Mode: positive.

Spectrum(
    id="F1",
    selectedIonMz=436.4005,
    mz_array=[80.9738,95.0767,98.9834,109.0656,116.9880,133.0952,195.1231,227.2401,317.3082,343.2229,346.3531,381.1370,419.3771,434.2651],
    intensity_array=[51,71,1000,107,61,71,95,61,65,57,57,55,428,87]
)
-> Tentative composition C24H54NO5+. A better scan would help confirm this. Much of the strong signal is not assigned to this ion. Eluted at 480 s.

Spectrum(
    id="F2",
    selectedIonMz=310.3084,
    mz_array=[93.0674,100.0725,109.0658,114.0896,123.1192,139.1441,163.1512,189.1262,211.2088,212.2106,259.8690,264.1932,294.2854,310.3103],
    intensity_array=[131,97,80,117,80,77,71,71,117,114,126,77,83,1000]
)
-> Tentative composition C20H40NO+. A better scan would help confirm this. Eluted at 469 s.

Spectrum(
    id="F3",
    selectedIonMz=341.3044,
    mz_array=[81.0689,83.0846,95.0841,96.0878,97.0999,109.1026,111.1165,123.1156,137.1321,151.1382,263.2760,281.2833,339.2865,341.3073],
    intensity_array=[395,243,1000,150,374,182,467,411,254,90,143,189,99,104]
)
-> Ion C21H41O3+, likely [M+H]+ of C21H40O3; structure open. A better scan would help confirm this. Confidence 0.70. Eluted at 453 s.
Fragment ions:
  81.0689 = C6H9+
  83.0846 = C6H11+
  111.1165 = C8H15+
  123.1156 = C9H15+
  137.1321 = C10H17+
  281.2833 = C19H37O+
  341.3073 = C21H41O3+ (precursor)

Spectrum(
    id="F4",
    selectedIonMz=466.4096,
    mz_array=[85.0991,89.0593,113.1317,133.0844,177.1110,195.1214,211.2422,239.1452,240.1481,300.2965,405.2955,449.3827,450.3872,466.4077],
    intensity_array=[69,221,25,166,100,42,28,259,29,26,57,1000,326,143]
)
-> Tentative composition C25H56NO6+. Another ion of the same compound would help confirm this. Confidence 0.58. Eluted at 460 s.
Fragment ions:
  195.1214 = C8H19O5+
  449.3827 = C25H53O6+
  466.4077 = C25H56NO6+ (precursor)

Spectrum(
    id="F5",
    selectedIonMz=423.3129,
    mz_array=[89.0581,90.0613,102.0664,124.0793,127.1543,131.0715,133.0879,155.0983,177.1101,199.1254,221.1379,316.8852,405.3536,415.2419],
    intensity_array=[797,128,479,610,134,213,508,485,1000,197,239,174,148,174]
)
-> Tentative composition C25H43O5+. A better scan would help confirm this. Much of the strong signal is not assigned to this ion. Eluted at 447 s.

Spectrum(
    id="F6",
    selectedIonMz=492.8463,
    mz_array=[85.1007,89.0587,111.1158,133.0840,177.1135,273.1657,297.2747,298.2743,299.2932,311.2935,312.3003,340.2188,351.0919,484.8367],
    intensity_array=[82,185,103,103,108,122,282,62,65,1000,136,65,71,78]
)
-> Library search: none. No confident formula. Fragments with one fitting formula: 111.1158 C8H15+, 89.0587 C4H9O2+, 85.1007 C6H13+. Eluted at 477 s.

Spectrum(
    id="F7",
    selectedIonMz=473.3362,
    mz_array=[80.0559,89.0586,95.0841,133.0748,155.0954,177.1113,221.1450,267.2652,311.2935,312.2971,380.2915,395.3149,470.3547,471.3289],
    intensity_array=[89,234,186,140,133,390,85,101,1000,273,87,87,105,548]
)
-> Tentative composition C28H45N2O4+. A better scan would help confirm this. Confidence 0.82. Eluted at 478 s.
Fragment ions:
  133.0748 = C8H9N2+
  311.2935 = C20H39O2+
  395.3149 = C24H43O4+

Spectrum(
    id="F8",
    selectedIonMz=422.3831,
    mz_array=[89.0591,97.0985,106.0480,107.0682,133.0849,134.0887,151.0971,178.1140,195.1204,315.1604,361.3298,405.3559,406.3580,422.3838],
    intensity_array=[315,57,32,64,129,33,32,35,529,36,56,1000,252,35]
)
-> Tentative composition C23H52NO5+. Another ion of the same compound would help confirm this. Confidence 0.71. Eluted at 462 s.
Fragment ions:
  361.3298 = C21H45O4+
  405.3559 = C23H49O5+
  422.3838 = C23H52NO5+ (precursor)

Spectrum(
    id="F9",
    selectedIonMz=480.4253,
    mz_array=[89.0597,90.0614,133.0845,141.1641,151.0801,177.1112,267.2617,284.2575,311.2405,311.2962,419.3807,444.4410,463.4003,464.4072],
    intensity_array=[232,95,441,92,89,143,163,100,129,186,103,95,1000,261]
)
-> Ion C26H58NO6+, likely [M+NH4]+ of C26H54O6; structure open. Eluted at 477 s.

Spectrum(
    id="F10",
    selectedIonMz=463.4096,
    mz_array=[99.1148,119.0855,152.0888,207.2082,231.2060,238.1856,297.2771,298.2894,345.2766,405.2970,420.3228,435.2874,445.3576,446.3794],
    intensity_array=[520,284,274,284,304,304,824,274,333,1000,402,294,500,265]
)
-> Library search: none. No confident formula. Fragments with one fitting formula: 119.0855 C9H11+. Eluted at 470 s.

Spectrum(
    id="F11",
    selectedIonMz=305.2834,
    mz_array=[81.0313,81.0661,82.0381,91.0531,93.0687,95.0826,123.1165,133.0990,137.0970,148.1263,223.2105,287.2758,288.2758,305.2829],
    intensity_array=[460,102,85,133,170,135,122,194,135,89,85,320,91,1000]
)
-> Tentative composition C21H37O+. A better scan would help confirm this. Eluted at 466 s.

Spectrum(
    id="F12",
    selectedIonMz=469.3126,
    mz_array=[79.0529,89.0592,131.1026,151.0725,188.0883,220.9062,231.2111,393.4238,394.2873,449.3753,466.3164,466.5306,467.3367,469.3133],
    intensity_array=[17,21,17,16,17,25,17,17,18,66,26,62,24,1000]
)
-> Tentative composition C26H45O7+. A better scan would help confirm this. Eluted at 452 s.

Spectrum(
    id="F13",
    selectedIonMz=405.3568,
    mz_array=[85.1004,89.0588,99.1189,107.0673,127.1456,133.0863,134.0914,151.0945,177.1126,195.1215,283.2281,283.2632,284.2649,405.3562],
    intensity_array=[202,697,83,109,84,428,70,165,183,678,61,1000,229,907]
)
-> Ion C23H49O5+, likely [M+H]+ of C23H48O5; structure open. A better scan would help confirm this. Confidence 0.75. Eluted at 460 s.
Fragment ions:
  85.1004 = C6H13+
  195.1215 = C8H19O5+
  405.3562 = C23H49O5+ (precursor)
Structure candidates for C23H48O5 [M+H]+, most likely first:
  2-[2-[2-(2-pentadecoxyethoxy)ethoxy]ethoxy]ethanol, CCCCCCCCCCCCCCCOCCOCCOCCOCCO (37%)
  CC(C)CCCC(C)CCCC(C)CCOCCOCCOCCOCCO (3%)
  not listed (60%)

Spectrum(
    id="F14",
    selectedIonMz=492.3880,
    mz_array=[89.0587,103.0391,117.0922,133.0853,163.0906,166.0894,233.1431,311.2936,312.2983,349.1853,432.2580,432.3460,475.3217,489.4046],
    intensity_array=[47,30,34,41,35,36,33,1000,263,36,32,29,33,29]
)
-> [M+NH4]+ of C26H50O7; probably 2-[2-[2-(2-octadecanoyloxyethoxy)ethoxy]ethoxy]acetic acid, CCCCCCCCCCCCCCCCCC(=O)OCCOCCOCCOCC(=O)O or a near isomer. Confidence 0.74. Eluted at 482 s.
Fragment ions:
  311.2936 = C20H39O2+
Structure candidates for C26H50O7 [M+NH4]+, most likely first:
  2-[2-[2-(2-octadecanoyloxyethoxy)ethoxy]ethoxy]acetic acid, CCCCCCCCCCCCCCCCCC(=O)OCCOCCOCCOCC(=O)O (74%)
  not listed (26%)

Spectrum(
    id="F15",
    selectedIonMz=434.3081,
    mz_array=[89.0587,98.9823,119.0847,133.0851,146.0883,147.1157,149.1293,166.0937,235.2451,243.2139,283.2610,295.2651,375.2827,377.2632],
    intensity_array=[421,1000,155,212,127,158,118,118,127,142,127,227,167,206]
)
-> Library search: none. No confident formula. Fragments with one fitting formula: 119.0847 C9H11+, 89.0587 C4H9O2+. Eluted at 447 s.

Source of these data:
Sample origin: Homo sapiens
Mass spectrometer: maXis
Study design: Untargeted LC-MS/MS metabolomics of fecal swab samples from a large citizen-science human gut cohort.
Material: feces
Clinical group: unhealthy (not otherwise specified)
Extract: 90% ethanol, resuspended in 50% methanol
Project: AmericanGut3K dataset
Tags: Fecal
Accession: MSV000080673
